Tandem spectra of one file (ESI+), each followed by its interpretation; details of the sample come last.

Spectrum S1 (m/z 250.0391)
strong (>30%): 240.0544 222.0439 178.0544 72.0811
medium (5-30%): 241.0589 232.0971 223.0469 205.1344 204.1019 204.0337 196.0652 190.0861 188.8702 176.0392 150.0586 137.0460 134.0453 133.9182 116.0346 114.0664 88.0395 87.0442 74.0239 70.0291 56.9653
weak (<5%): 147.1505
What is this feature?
Losses from the precursor: CO to 222.0439. By mass alone: 137.0460 C5H5N4O+, 116.0346 C4H6NO3+, 88.0395 C3H6NO2+, 87.0442 C4H7O2+, 74.0239 C2H4NO2+, 72.0811 C4H10N+, 70.0291 C3H4NO+. No formula scored well. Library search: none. Retention time: 0.5 min.

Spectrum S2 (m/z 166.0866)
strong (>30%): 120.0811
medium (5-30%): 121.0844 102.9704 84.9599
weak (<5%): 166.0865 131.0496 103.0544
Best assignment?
Likely Phenylalanine, NC(Cc1ccccc1)C(=O)O (C9H11NO2, [M+H]+). Confidence 0.88. Retention time: 0.7 min.
Ranked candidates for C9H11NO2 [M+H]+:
Phenylalanine, NC(Cc1ccccc1)C(=O)O: 0.88
other: 0.12
Annotated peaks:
120.0811 C8H10N+ phenylalanine immonium
166.0865 precursor

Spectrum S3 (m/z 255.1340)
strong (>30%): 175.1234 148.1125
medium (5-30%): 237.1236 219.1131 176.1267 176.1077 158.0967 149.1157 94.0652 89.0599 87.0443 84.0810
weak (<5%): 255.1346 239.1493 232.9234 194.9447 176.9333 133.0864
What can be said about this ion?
[M+H]+ of C12H18N2O4; best candidate, uncertain: pyrraline, NC(CCCCn1c(C=O)ccc1CO)C(=O)O. Class: Carboxylic acids and derivatives. Confidence 0.68. Retention time: 0.7 min.
Ranked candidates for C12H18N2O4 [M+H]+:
pyrraline, NC(CCCCn1c(C=O)ccc1CO)C(=O)O: 0.68
NC(CCCCc1cc(CO)[nH]c1C=O)C(=O)O: 0.04
other: 0.28
Annotated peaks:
84.0810 C5H10N+
87.0443 C4H7O2+
89.0599 C4H9O2+
94.0652 C6H8N+
133.0864 C6H13O3+
148.1125 C10H14N+
158.0967 C11H12N+ loss of CH7NO4
175.1234 C11H15N2+ loss of CH4O4
176.1077 C11H14NO+ loss of CH5NO3
219.1131 C12H15N2O2+ loss of 2 H2O
237.1236 C12H17N2O3+ loss of H2O
255.1346 precursor

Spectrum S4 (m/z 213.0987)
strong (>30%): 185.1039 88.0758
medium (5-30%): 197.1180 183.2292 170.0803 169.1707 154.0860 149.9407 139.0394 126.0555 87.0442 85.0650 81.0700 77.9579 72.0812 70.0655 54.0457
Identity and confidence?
Best ion formula, uncertain: C8H13N4O3+. Confidence 0.65. Retention time: 0.7 min.
Ranked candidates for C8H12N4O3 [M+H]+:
CN(C=O)c1c(N)n(C)c(=O)n(C)c1=O: 0.44
other: 0.56
Annotated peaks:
70.0655 C4H8N+
72.0812 C4H10N+
81.0700 C6H9+
85.0650 C5H9O+
87.0442 C4H7O2+
88.0758 C4H10NO+
126.0555 C6H8NO2+ loss of C2H5N3O
170.0803 C6H10N4O2+•
185.1039 C7H13N4O2+ loss of CO

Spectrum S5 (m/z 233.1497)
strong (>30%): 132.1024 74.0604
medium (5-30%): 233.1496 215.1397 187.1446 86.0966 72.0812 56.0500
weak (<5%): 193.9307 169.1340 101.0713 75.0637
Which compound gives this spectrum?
Likely formula C10H20N2O4 ([M+H]+, ion C10H21N2O4+). Class: Carboxylic acids and derivatives. Confidence 0.98. Retention time: 0.6 min.
Ranked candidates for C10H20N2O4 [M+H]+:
Threonylleucine, CC(C)CC(NC(=O)C(N)C(C)O)C(=O)O: 0.30
Thr-Ile, CCC(C)C(NC(=O)C(N)C(C)O)C(=O)O: 0.10
other: 0.60
Annotated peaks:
56.0500 C3H6N+
72.0812 C4H10N+
74.0604 C3H8NO+
86.0966 C5H12N+
101.0713 C4H9N2O+
132.1024 C6H14NO2+
187.1446 C9H19N2O2+ loss of CH2O2
215.1397 C10H19N2O3+ loss of H2O
233.1496 precursor

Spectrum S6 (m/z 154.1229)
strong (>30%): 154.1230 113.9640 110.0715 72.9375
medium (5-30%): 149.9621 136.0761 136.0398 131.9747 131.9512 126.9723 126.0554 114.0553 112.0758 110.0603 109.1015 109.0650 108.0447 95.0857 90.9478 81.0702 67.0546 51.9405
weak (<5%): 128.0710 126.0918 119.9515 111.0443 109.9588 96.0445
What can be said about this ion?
Best ion formula, uncertain: C9H16NO+. A better scan would help confirm this. Much of the strong signal is not assigned to this ion. Retention time: 0.7 min.

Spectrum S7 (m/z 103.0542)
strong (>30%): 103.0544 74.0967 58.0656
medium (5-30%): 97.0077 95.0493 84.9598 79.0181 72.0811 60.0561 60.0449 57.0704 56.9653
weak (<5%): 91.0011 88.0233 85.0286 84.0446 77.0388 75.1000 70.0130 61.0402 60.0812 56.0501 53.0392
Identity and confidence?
Ion formula C8H7+; adduct and structure open. Another ion of the same compound would help confirm this. Retention time: 0.5 min.

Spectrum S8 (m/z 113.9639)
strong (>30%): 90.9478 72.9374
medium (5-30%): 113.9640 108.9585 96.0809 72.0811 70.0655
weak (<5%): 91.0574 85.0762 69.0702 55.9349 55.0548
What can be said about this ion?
Probably not a sample metabolite as such: iron adduct ion, FeC2H4NO+. Confidence 0.97. Retention time: 0.6 min.

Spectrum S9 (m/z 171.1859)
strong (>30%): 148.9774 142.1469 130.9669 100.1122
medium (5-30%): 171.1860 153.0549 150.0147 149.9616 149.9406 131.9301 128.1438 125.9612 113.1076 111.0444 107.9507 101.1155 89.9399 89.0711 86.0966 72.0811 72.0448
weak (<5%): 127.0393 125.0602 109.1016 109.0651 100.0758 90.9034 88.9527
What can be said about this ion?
Likely formula C10H22N2 ([M+H]+, ion C10H23N2+). Confidence 0.81. Retention time: 0.6 min.
Annotated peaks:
72.0811 C4H10N+ loss of C6H13N
86.0966 C5H12N+ loss of C5H11N
100.1122 C6H14N+ loss of C4H9N
113.1076 C6H13N2+ loss of C4H10
128.1438 C8H18N+ loss of C2H5N
171.1860 precursor

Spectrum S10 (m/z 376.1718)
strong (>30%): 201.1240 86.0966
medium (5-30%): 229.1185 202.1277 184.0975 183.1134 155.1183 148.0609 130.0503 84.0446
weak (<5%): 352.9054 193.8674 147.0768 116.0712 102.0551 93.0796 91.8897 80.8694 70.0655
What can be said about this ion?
[M+H]+ of C15H25N3O8; a weak lead is Asp-Leu-Glu, CC(C)CC(NC(=O)C(N)CC(=O)O)C(=O)NC(CCC(=O)O)C(=O)O or something close to it. Confidence 0.52. Retention time: 0.7 min.
Ranked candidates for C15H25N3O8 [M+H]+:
Asp-Ile-Glu, CCC(C)C(NC(=O)C(N)CC(=O)O)C(=O)NC(CCC(=O)O)C(=O)O: 0.11
Asp-Leu-Glu, CC(C)CC(NC(=O)C(N)CC(=O)O)C(=O)NC(CCC(=O)O)C(=O)O: 0.09
CC(C)CC(NC(=O)CC(N)C(=O)O)C(=O)NC(CCC(=O)O)C(=O)O (in silico): 0.04
other: 0.76
Annotated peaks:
84.0446 C4H6NO+
86.0966 C5H12N+
102.0551 C4H8NO2+
130.0503 C5H8NO3+
148.0609 C5H10NO4+
155.1183 C8H15N2O+
183.1134 C9H15N2O2+
184.0975 C9H14NO3+
201.1240 C9H17N2O3+
229.1185 C10H17N2O4+

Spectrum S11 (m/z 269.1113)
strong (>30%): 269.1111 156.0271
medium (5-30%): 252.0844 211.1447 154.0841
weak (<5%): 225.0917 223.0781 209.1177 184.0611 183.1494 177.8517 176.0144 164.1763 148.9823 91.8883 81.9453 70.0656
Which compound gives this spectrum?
Likely formula C10H18N2O5 ([M+Na]+, ion C10H18N2NaO5+). Confidence 0.89. Retention time: 0.7 min.
Annotated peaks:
70.0656 C4H8N+
154.0841 C6H13NNaO2+
156.0271 C4H7NNaO4+
184.0611 C8H10NO4+ loss of C2H8NNaO
252.0844 C10H15NNaO5+ loss of NH3
269.1111 precursor

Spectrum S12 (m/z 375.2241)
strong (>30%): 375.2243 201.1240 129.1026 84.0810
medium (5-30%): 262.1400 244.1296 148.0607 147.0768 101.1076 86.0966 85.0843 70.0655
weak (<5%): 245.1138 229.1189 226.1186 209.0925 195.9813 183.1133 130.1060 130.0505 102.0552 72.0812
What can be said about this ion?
[M+H]+ of C16H30N4O6; a weak lead is Lys-Ile-Asp, CCC(C)C(NC(=O)C(N)CCCCN)C(=O)NC(CC(=O)O)C(=O)O or something close to it. Confidence 0.52. Retention time: 0.6 min.
Annotated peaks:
70.0655 C4H8N+
84.0810 C5H10N+
86.0966 C5H12N+
101.1076 C5H13N2+
102.0552 C4H8NO2+
129.1026 C6H13N2O+
130.0505 C5H8NO3+
147.0768 C5H11N2O3+
148.0607 C5H10NO4+
201.1240 C9H17N2O3+
226.1186 C10H16N3O3+
244.1296 C10H18N3O4+
262.1400 C10H20N3O5+
375.2243 precursor

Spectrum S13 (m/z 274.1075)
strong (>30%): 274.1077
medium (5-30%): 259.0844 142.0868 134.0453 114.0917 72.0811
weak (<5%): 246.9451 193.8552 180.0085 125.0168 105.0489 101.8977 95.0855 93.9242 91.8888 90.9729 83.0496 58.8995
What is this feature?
Best ion formula, uncertain: C15H16NO4+. Confidence 0.76. Retention time: 0.7 min.
Annotated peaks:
72.0811 C4H10N+
83.0496 C5H7O+
95.0855 C7H11+
134.0453 C4H8NO4+
142.0868 C7H12NO2+
259.0844 C14H13NO4+•
274.1077 precursor

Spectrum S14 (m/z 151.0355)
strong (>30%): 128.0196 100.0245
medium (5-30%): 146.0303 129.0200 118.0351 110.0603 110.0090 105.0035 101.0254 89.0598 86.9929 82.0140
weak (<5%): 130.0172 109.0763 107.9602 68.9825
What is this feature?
Probably not a sample metabolite as such: magnesium adduct ion, MgC5H7N2O2+. Confidence 0.79. Retention time: 0.7 min.

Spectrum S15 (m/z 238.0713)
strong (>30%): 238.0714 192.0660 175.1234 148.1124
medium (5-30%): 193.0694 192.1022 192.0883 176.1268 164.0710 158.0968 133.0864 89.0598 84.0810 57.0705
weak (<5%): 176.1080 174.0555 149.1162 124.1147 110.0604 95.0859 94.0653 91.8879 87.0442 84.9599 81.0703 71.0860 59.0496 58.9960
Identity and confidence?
Likely formula C11H11NO5 ([M+H]+, ion C11H12NO5+). Retention time: 0.7 min.

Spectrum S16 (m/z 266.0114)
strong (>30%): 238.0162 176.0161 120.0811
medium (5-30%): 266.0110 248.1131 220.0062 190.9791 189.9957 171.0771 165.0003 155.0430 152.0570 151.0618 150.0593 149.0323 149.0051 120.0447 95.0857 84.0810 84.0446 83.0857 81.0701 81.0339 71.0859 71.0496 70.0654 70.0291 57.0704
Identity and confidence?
Losses from the precursor: CO to 238.0162. By mass alone: 81.0339 C5H5O+, 70.0291 C3H4NO+, 57.0704 C4H9+. No formula scored well. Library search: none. Retention time: 0.5 min.

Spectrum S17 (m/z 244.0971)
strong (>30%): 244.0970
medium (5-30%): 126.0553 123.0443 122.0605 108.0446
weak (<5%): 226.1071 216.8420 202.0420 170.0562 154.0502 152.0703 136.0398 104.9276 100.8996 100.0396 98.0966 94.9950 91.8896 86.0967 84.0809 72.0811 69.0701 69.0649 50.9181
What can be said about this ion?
Likely formula C14H13NO3 ([M+H]+, ion C14H14NO3+). Confidence 0.82. Retention time: 0.6 min.
Annotated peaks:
69.0701 C5H9+
100.0396 C4H6NO2+
108.0446 C6H6NO+
122.0605 C7H8NO+
123.0443 C7H7O2+
126.0553 C6H8NO2+
136.0398 C7H6NO2+
152.0703 C8H10NO2+ loss of C6H4O
154.0502 C7H8NO3+ loss of C7H6
244.0970 precursor

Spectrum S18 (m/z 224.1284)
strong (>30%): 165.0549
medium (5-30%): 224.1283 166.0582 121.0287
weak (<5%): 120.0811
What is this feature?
Likely formula C12H18NO3 ([M]+, ion C12H18NO3+). Confidence 0.78. Retention time: 0.6 min.
Ranked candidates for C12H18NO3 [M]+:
4-Hydroxybenzoylcholine, C[N+](C)(C)CCOC(=O)c1ccc(O)cc1: 0.31
other: 0.69
Annotated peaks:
120.0811 C8H10N+
121.0287 C7H5O2+
165.0549 C9H9O3+ loss of C3H9N
224.1283 precursor

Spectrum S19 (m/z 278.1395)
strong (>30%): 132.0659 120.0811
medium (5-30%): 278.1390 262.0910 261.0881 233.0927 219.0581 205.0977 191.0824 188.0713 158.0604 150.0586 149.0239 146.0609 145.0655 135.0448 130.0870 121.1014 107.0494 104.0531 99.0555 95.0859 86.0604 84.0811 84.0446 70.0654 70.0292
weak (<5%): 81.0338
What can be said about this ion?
Ion formula C15H20NO4+; adduct and structure open. A better scan would help confirm this. Confidence 0.92. Retention time: 0.5 min.
Annotated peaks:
70.0292 C3H4NO+
70.0654 C4H8N+
81.0338 C5H5O+
84.0446 C4H6NO+
84.0811 C5H10N+
86.0604 C4H8NO+
95.0859 C7H11+
107.0494 C7H7O+
120.0811 C8H10N+
121.1014 C9H13+
130.0870 C6H12NO2+
132.0659 C5H10NO3+
135.0448 C8H7O2+
145.0655 C10H9O+
146.0609 C9H8NO+
149.0239 C8H5O3+
158.0604 C10H8NO+
188.0713 C11H10NO2+ loss of C4H10O2
278.1390 precursor

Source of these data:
Sample origin: Homo sapiens
Mass spectrometer: Q Exactive
Preparation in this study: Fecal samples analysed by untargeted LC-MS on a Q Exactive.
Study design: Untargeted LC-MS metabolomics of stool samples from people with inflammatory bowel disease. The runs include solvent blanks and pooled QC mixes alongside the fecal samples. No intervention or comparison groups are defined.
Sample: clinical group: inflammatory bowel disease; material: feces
Title: IBD Stool Samples Metabolomics
